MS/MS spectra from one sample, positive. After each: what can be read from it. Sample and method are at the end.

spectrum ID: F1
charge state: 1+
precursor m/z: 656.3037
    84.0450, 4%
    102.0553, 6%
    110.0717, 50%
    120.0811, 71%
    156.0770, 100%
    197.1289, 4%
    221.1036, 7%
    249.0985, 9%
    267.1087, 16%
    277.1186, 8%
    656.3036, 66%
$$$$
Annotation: Ion C31H42N7O9+, likely [M+H]+ of C31H41N7O9; structure open. Observed at 447 s.
Chance of each structure for C31H41N7O9 [M+H]+: CCCC=CC(=O)NC(CCC(=O)O)C(=O)NC(Cc1ccccc1)C(=O)NC(CCC(N)=O)C(=O)NC(Cc1cnc[nH]1)C(=O)O (in silico) 15% | something else 85%
Fragment ions: 84.0450 C4H6NO+ | 102.0553 C4H8NO2+ | 110.0717 C5H8N3+ | 120.0811 C8H10N+ | 156.0770 C6H10N3O2+ | 197.1289 C10H17N2O2+ | 277.1186 C14H17N2O4+ | 656.3036 precursor

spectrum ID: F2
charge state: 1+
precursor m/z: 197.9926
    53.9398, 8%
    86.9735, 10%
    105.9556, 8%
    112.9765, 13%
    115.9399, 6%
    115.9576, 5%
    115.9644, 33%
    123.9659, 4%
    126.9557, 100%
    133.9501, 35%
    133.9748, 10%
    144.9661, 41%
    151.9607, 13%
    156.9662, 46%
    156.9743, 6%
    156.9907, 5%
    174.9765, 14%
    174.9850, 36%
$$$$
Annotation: Likely inorganic or metal-containing ion. Observed at 453 s.

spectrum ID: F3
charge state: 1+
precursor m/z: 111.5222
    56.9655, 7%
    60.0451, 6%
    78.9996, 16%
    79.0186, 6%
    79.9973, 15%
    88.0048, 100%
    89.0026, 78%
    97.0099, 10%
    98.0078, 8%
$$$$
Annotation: No annotation. Observed at 456 s.

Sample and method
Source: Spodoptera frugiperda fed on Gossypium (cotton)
Mass spectrometer: Q Exactive
Preparation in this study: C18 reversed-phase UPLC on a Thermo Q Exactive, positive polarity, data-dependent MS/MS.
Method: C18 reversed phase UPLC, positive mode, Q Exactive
Material: larval faeces
Title: Massive Cotton pos gutcontent faeces
